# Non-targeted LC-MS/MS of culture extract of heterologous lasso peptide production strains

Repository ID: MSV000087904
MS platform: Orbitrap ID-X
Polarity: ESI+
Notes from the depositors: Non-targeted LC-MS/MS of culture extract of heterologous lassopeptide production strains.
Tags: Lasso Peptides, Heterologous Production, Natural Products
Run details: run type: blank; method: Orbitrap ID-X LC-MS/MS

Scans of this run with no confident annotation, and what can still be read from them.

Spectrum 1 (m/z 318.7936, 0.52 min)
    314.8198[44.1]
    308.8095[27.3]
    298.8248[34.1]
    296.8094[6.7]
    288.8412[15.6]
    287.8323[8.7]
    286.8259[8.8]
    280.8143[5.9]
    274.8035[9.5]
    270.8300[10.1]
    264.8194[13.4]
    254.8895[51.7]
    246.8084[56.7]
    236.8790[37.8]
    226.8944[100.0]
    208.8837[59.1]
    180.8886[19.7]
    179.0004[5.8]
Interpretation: Likely inorganic or metal-containing ion.

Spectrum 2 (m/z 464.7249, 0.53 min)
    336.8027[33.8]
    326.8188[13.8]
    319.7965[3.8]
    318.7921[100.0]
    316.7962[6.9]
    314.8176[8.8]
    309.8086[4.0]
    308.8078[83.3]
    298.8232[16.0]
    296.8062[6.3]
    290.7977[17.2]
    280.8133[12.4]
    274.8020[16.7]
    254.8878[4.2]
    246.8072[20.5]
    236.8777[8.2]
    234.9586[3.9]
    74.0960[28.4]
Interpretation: Likely inorganic or metal-containing ion.

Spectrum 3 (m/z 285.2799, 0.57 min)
    117.0911[4.7] "C6H13O2+"
    113.9640[7.3]
    109.1010[5.4] "C8H13+"
    103.0752[17.4] "C5H11O2+"
    97.1011[7.6] "C7H13+"
    97.0646[7.0] "C6H9O+"
    95.0855[11.7] "C7H11+"
    93.0696[5.5] "C7H9+"
    89.0595[21.5]
    85.1010[10.6] "C6H13+"
    83.0854[11.4] "C6H11+"
    81.0697[18.8] "C6H9+"
    75.0439[5.1] "C3H7O2+"
    72.0442[4.6]
    71.0854[27.5] "C5H11+"
    69.0697[21.4] "C5H9+"
    67.0542[6.4] "C5H7+"
    57.0698[100.0] "C4H9+"
Interpretation: Likely stearic acid, CCCCCCCCCCCCCCCCCC(=O)O or a close isomer (C18H36O2, [M+H]+). Class: Fatty Acyls.
Candidates for C18H36O2 [M+H]+, with the chance of each: stearic acid, CCCCCCCCCCCCCCCCCC(=O)O 0.26; ethyl hexadecanoate, CCCCCCCCCCCCCCCC(=O)OCC 0.06; not listed 0.68

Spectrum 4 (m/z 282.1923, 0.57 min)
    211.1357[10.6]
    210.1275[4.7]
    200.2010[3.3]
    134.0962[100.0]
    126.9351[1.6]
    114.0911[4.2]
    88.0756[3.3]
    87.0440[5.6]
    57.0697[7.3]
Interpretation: Tentative formulas, best first: C12H28NO6+ (score 0.51, explains 76%). Under C12H28NO6+: peaks explained: 87.0440 C4H7O2+, 57.0697 C4H9+.

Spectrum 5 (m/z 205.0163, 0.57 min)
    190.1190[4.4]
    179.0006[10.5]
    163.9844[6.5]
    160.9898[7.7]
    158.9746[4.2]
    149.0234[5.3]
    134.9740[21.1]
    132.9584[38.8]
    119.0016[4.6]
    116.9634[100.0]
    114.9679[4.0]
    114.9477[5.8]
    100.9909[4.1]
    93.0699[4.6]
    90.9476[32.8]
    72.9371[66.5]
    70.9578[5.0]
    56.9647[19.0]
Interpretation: Likely inorganic or metal-containing ion.

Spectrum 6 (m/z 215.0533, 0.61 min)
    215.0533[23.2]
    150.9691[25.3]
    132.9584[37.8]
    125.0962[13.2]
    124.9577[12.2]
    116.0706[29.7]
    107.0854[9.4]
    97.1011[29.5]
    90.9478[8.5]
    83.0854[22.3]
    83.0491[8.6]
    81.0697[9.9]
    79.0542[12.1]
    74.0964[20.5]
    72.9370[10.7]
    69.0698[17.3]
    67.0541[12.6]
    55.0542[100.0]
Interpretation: Low-mass fragments fit 81.0697 C6H9+, 79.0542 C6H7+, 69.0698 C5H9+, 67.0541 C5H7+, 55.0542 C4H7+.

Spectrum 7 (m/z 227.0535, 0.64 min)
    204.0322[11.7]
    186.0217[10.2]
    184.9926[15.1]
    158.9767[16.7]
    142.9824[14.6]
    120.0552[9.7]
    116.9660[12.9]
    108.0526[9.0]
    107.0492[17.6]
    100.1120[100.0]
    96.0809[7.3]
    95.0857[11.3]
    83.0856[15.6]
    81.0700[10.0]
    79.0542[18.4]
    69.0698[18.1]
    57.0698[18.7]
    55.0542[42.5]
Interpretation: Tentative composition C8H12NaO6+. Another ion of the same compound would help confirm this. Some main peaks are unassigned, so the spectrum may be mixed.

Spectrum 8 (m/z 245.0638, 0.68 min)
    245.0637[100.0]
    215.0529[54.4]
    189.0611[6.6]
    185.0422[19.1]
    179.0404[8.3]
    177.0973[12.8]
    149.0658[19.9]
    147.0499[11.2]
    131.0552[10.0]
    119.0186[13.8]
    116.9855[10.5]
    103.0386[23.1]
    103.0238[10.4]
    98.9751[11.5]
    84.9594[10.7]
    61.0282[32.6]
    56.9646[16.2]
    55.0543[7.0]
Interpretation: Tentative composition C8H14NaO7+. A better scan would help confirm this.

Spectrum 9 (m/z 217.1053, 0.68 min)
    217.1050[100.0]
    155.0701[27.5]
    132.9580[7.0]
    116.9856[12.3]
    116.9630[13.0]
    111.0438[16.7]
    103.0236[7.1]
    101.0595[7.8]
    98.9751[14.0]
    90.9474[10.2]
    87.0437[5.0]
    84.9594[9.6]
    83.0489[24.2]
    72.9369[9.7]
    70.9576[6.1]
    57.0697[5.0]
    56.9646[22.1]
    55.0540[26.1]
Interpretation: Tentative composition C9H14N4NaO+. This spectrum alone may not be enough to confirm it.

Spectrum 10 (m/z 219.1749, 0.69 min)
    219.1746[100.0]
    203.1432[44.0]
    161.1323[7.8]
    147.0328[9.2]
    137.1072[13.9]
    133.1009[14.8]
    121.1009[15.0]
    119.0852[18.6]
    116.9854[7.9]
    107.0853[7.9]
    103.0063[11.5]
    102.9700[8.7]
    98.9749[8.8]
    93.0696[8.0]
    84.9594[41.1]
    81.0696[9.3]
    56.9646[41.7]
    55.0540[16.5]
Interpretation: Composition C15H23O+; not identified further.

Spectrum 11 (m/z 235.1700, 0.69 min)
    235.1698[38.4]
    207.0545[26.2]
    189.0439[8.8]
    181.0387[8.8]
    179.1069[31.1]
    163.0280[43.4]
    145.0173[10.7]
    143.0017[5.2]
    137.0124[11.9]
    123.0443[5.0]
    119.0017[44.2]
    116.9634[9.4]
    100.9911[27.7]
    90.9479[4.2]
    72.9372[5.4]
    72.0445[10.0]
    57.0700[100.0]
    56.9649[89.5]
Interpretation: Composition C15H23O2+; not identified further. A better scan would help confirm this. Some main peaks are unassigned, so the spectrum may be mixed.

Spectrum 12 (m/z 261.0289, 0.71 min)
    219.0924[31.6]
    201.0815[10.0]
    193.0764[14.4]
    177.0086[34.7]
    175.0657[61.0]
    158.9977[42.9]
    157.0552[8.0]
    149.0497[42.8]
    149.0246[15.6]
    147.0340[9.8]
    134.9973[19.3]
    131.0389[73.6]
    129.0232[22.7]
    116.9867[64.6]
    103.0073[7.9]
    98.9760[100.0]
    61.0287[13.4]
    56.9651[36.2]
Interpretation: Precursor loses C6H10O5 to 98.9760. Low-mass fragments fit 61.0287 C2H5O2+. Tentative formulas, best first: C6H15O7P2+ (score 0.21, explains 55%).

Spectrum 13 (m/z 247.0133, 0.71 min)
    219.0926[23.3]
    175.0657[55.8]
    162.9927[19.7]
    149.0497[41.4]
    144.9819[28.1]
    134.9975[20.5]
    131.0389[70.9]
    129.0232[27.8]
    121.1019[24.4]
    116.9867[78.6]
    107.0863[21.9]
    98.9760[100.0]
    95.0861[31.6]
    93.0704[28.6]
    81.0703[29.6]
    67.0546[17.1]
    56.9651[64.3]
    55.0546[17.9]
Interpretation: Low-mass fragments fit 67.0546 C5H7+, 55.0546 C4H7+. Tentative formulas, best first: C5H13O7P2+ (score 0.24, explains 44%).

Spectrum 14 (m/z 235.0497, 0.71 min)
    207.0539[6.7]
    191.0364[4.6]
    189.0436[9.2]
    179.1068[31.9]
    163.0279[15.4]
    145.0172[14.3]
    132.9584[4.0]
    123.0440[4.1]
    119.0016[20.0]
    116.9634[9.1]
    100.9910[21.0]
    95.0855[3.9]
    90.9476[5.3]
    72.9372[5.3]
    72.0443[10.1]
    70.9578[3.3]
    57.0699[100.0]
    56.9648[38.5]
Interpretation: Reads as calcium adduct ion (CaC7H15O6+).

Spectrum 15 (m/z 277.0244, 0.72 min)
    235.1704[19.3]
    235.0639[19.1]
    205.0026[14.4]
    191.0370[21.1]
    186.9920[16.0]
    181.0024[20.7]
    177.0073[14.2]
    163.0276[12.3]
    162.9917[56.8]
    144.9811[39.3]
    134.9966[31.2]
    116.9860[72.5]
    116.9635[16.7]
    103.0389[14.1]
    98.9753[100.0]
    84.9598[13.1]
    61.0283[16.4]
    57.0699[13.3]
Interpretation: Precursor loses C5H8O4 to 144.9811. Low-mass fragments fit 61.0283 C2H5O2+, 57.0699 C4H9+. Tentative formulas, best first: C7H9N4O6S+ (score 0.23, explains 84%).

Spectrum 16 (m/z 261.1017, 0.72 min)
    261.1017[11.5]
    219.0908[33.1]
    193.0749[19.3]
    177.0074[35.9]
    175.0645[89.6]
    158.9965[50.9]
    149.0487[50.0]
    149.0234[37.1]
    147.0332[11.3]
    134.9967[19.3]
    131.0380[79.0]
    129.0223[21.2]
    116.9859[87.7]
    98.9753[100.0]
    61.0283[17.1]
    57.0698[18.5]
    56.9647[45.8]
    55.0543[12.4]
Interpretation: Precursor loses C2H2O to 219.0908. Low-mass fragments fit 61.0283 C2H5O2+, 57.0698 C4H9+, 55.0543 C4H7+.

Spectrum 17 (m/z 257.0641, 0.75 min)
    257.0645[41.8] "C9H14NaO7+ precursor"
    227.0521[9.3] "C8H12NaO6+ loss of CH2O"
    214.9851[7.3]
    202.0451[7.2]
    188.0206[9.2]
    185.0426[100.0] "C6H10NaO5+ loss of C3H4O2"
    179.9087[6.7]
    168.9975[8.1]
    156.9972[8.4]
    142.9819[21.4]
    140.0685[14.7]
    125.0210[42.8] "C4H6NaO3+"
    103.0386[14.8] "C4H7O3+"
    81.0701[8.7] "C6H9+"
    57.0698[27.8] "C4H9+"
    55.0543[7.6] "C4H7+"
    55.0179[17.5] "C3H3O+"
Interpretation: Tentative composition C9H14NaO7+.

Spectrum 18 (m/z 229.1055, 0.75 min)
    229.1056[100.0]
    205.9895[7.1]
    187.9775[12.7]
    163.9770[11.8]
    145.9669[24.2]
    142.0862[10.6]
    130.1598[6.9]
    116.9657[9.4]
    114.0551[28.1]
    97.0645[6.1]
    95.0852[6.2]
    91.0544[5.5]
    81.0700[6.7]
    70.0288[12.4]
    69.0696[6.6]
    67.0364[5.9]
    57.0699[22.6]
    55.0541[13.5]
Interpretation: Low-mass fragments fit 95.0852 C7H11+, 91.0544 C7H7+, 81.0700 C6H9+, 70.0288 C3H4NO+, 69.0696 C5H9+, 57.0699 C4H9+, 55.0541 C4H7+. Possible markers: 91.0544 (benzyl or tropylium).

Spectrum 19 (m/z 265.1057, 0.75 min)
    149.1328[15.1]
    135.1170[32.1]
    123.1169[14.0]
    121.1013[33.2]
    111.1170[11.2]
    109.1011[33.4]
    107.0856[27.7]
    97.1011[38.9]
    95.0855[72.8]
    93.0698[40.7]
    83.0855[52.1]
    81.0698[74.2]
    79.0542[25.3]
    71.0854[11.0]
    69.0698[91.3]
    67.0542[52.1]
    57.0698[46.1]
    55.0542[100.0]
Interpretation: Low-mass fragments fit 135.1170 C10H15+, 123.1169 C9H15+, 121.1013 C9H13+, 111.1170 C8H15+, 109.1011 C8H13+, 107.0856 C8H11+, 97.1011 C7H13+, 95.0855 C7H11+, 93.0698 C7H9+, 83.0855 C6H11+, 81.0698 C6H9+, 79.0542 C6H7+, 71.0854 C5H11+, 69.0698 C5H9+, 67.0542 C5H7+, 57.0698 C4H9+, 55.0542 C4H7+. Tentative formulas, best first: C18H17S+ (score 0.10, explains 92%).

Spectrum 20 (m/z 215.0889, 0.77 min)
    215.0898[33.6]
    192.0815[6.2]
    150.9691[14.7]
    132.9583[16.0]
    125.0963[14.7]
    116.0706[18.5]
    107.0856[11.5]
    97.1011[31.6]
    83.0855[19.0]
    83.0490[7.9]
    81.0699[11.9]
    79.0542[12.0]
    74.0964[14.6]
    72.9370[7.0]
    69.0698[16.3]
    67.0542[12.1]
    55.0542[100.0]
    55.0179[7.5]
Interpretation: Low-mass fragments fit 83.0855 C6H11+, 79.0542 C6H7+, 69.0698 C5H9+, 55.0542 C4H7+.

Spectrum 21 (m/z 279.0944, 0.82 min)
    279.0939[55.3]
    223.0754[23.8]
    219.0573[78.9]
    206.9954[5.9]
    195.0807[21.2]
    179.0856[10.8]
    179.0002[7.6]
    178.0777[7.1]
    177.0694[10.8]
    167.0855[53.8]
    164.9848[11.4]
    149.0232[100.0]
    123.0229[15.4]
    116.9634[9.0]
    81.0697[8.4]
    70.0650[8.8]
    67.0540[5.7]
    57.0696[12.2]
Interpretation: Tentative composition C18H16OP+. A better scan would help confirm this. Some main peaks are unassigned, so the spectrum may be mixed.

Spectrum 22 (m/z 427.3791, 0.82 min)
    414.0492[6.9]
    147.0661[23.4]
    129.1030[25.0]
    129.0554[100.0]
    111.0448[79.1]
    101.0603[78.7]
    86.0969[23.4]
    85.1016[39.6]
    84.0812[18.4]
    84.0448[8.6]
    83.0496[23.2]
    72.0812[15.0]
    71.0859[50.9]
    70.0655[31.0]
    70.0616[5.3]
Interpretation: Low-mass fragments fit 129.1030 C6H13N2O+, 129.0554 C6H9O3+, 111.0448 C6H7O2+, 101.0603 C5H9O2+, 86.0969 C5H12N+, 85.1016 C6H13+, 84.0812 C5H10N+, 84.0448 C4H6NO+, 83.0496 C5H7O+, 72.0812 C4H10N+, 71.0859 C5H11+, 70.0655 C4H8N+. Possible markers: 86.0969 (leucine or isoleucine immonium), 84.0812 (lysine or pipecolate immonium), 70.0655 (proline immonium).

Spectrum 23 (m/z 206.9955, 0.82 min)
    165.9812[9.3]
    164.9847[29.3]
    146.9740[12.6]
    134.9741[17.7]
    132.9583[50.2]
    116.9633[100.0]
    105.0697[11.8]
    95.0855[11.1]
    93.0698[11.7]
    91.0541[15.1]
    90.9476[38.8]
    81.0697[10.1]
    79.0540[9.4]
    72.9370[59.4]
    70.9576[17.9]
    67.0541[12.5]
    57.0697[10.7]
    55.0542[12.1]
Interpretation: Precursor loses C2H2O to 164.9847, C2H4O2 to 146.9740. Low-mass fragments fit 67.0541 C5H7+, 55.0542 C4H7+.

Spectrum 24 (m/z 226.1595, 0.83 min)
    226.1597[100.0] "C16H20N+ precursor"
    170.0965[15.3] "C12H12N+ loss of C4H8"
    144.1383[21.3]
    134.0964[64.5] "C9H12N+ loss of C7H8"
    130.9790[23.2]
    120.0555[68.1]
    107.0489[62.0]
    96.0806[10.9] "C6H10N+"
    95.0853[12.2] "C7H11+"
    95.0489[13.4]
    91.0540[65.9] "C7H7+"
    83.0852[13.1] "C6H11+"
    81.0697[14.3] "C6H9+"
    79.0540[56.5] "C6H7+"
    69.0697[11.4] "C5H9+"
    67.0540[9.8] "C5H7+"
    57.0698[30.4] "C4H9+"
    55.0541[29.0] "C4H7+"
Interpretation: Composition C16H20N+; not identified further. Class: Benzene and substituted derivatives.

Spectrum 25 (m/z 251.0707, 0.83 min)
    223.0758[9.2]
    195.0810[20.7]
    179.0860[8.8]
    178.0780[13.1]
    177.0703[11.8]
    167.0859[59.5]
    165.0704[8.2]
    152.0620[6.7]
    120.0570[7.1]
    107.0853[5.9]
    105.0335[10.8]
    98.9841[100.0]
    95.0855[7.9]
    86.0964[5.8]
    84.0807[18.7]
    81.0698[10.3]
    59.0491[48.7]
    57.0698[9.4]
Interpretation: Precursor loses C2H2O3 to 177.0703. Low-mass fragments fit 95.0855 C7H11+, 86.0964 C5H12N+, 84.0807 C5H10N+, 81.0698 C6H9+, 59.0491 C3H7O+, 57.0698 C4H9+. Possible markers: 84.0807 (lysine or pipecolate immonium).
